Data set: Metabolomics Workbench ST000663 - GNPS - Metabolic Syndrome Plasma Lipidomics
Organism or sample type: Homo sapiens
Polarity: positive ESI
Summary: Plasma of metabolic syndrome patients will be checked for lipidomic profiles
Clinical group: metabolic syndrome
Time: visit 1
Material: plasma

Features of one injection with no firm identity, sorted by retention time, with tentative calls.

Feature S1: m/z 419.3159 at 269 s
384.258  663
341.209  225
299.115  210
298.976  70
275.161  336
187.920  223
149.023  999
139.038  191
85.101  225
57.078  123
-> C26H43O4+; most likely C26H42O4 as [M+H]+. No structure assigned.

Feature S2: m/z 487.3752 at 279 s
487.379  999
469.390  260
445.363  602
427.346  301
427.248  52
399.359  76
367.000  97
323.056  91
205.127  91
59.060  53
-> Ion formula probably C31H51O4+. A better scan would help confirm this.

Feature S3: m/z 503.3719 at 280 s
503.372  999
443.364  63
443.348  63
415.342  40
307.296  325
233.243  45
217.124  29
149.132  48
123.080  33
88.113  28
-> Ion formula probably C31H51O5+. A better scan would help confirm this.

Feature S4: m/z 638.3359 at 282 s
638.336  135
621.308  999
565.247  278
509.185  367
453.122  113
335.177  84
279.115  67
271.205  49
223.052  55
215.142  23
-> Ion formula probably C33H54NO7P2+. Confidence 0.59.
Chance of each structure for C33H50O7P2 [M+NH4]+: 0.39 CC(C)(C)c1ccc(OP2OCC3(CO2)COP(=O)(Oc2ccc(C(C)(C)C)cc2C(C)(C)C)OC3)c(C(C)(C)C)c1; 0.61 not listed
Annotated peaks: 638.336: C33H54NO7P2+ (precursor); 621.308: C33H51O7P2+ (loss of NH3); 565.247: C29H43O7P2+ (loss of C4H11N); 509.185: C25H35O7P2+; 453.122: C21H27O7P2+; 335.177: C19H28O3P+; 279.115: C15H20O3P+; 271.205: C19H27O+; 223.052: C11H12O3P+

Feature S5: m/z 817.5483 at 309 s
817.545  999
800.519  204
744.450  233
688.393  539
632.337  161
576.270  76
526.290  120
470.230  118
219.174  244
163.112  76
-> Ion formula probably C48H73N4O7+. A better scan would help confirm this. Confidence 0.66.
Annotated peaks: 817.545: C48H73N4O7+ (precursor); 800.519: C48H70N3O7+ (loss of NH3); 688.393: C40H54N3O7+; 632.337: C36H46N3O7+; 576.270: C32H38N3O7+; 526.290: C29H40N3O6+; 219.174: C15H23O+; 163.112: C11H15O+

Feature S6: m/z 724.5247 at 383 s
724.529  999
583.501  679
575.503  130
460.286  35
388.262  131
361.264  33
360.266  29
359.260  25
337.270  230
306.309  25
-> C41H75NO7P+; most likely C41H74NO7P as [M+H]+. No structure assigned. A better scan would help confirm this. Confidence 0.72.
Annotated peaks: 724.529: C41H75NO7P+ (precursor); 575.503: C37H67O4+; 460.286: C23H43NO6P+; 360.266: C19H39NO3P+

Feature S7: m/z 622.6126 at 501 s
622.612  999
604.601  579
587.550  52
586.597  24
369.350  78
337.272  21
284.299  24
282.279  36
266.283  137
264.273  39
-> C40H80NO3+; most likely C40H79NO3 as [M+H]+. No structure assigned. Likely class: Sphingolipids. Confidence 0.97.
Annotated peaks: 622.612: C40H80NO3+ (precursor); 604.601: C40H78NO2+ (loss of H2O); 282.279: C18H36NO+; 266.283: C18H36N+

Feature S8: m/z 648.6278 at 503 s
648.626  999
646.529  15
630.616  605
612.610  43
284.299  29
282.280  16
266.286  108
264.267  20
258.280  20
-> Probably Cer 42:2;O2, C42H81NO3, as [M+H]+. Confidence 0.90.
Annotated peaks: 648.626: C42H82NO3+ (precursor); 630.616: C42H80NO2+ (loss of H2O); 612.610: C42H78NO+ (loss of 2 H2O); 266.286: C18H36N+

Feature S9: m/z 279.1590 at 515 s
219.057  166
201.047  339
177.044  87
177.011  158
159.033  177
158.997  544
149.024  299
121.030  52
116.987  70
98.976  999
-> Likely calcium adduct ion: CaC10H27N2O4+. Confidence 0.73.

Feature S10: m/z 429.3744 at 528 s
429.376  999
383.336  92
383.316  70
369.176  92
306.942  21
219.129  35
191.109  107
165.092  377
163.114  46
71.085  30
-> Ion formula probably C29H49O2+. A better scan would help confirm this.

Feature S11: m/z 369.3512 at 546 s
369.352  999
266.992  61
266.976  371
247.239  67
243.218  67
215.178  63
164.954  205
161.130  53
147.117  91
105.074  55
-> Ion formula C27H45+; adduct and structure open. A better scan would help confirm this.

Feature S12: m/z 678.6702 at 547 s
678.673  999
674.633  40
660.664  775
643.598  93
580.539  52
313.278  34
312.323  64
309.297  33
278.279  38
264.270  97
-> A weak lead: Cer 44:1;O2, C44H87NO3, [M+H]+. A better scan would help confirm this. Confidence 0.57.
Annotated peaks: 678.673: C44H88NO3+ (precursor); 660.664: C44H86NO2+ (loss of H2O); 264.270: C18H34N+

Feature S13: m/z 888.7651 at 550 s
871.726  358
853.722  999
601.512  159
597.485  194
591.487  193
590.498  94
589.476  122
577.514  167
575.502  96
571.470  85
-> Ion formula C55H102NO7+; adduct and structure open.

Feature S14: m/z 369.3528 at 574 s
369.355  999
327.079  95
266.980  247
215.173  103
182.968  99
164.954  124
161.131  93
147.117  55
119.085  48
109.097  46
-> By mass alone: 147.117 C11H15+, 119.085 C9H11+. No formula scored well. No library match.

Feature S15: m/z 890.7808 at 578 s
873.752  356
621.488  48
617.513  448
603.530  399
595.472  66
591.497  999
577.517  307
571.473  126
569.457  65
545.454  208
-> Ion formula probably C55H104NO7+.
Annotated peaks: 873.752: C55H101O7+ (loss of NH3); 617.513: C39H69O5+; 591.497: C37H67O5+; 577.517: C37H69O4+; 545.454: C35H61O4+

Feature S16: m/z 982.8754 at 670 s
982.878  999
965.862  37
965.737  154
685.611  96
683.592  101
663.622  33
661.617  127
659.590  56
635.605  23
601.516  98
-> Ion formula probably C63H116NO6+. A better scan would help confirm this.

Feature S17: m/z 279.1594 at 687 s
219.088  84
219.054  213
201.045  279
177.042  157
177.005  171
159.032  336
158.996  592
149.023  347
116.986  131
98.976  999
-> Likely calcium adduct ion: CaC10H27N2O4+. Confidence 0.73.

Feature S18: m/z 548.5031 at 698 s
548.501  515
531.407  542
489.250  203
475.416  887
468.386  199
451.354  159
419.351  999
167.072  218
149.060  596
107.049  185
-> [M+NH4]+ of C35H62O3; probably Irganox 1076, CCCCCCCCCCCCCCCCCCOC(=O)CCc1cc(C(C)(C)C)c(O)c(C(C)(C)C)c1 or a near isomer. Likely class: Fatty Acyls. Confidence 0.79.
Chance of each structure for C35H62O3 [M+NH4]+: 0.33 Irganox 1076, CCCCCCCCCCCCCCCCCCOC(=O)CCc1cc(C(C)(C)C)c(O)c(C(C)(C)C)c1; 0.06 octadecyl 3-(2,3-ditert-butyl-4-hydroxyphenyl)propanoate, CCCCCCCCCCCCCCCCCCOC(=O)CCc1ccc(O)c(C(C)(C)C)c1C(C)(C)C; 0.05 CC(C)CCCCCCCCCCCCCCCOC(=O)CCc1cc(C(C)(C)C)c(O)c(C(C)(C)C)c1; 0.05 octadecyl 3-(2,6-ditert-butyl-4-hydroxyphenyl)propanoate, CCCCCCCCCCCCCCCCCCOC(=O)CCc1c(C(C)(C)C)cc(O)cc1C(C)(C)C; 0.04 octadecyl 3-(2,5-ditert-butyl-4-hydroxyphenyl)propanoate, CCCCCCCCCCCCCCCCCCOC(=O)CCc1cc(C(C)(C)C)c(O)cc1C(C)(C)C; 0.47 not listed
Annotated peaks: 548.501: C35H66NO3+ (precursor); 475.416: C31H55O3+ (loss of C4H11N); 419.351: C27H47O3+; 149.060: C9H9O2+; 107.049: C7H7O+

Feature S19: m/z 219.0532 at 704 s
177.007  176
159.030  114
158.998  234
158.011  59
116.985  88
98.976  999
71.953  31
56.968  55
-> Reads as metal adduct ion. Confidence 0.60.

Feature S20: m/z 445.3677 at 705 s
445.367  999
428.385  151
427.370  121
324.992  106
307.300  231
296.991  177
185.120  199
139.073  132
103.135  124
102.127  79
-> Ion formula probably C29H49O3+. A better scan would help confirm this.

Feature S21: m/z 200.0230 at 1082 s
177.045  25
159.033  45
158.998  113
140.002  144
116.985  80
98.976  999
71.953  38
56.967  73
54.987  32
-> Likely calcium adduct ion: CaC6H10NO4+. Confidence 0.80.

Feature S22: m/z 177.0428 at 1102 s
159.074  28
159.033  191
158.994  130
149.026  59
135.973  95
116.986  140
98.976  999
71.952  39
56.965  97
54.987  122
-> Reads as metal adduct ion. Confidence 0.84.

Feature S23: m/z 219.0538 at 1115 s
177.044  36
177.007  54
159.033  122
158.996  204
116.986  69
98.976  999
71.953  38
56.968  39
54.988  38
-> Reads as metal adduct ion. Confidence 0.60.

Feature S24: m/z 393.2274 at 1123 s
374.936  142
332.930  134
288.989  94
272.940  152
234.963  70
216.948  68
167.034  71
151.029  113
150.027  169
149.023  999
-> C22H33O6+; most likely C22H32O6 as [M+H]+. No structure assigned. Confidence 0.88.
Annotated peaks: 167.034: C8H7O4+; 149.023: C8H5O3+
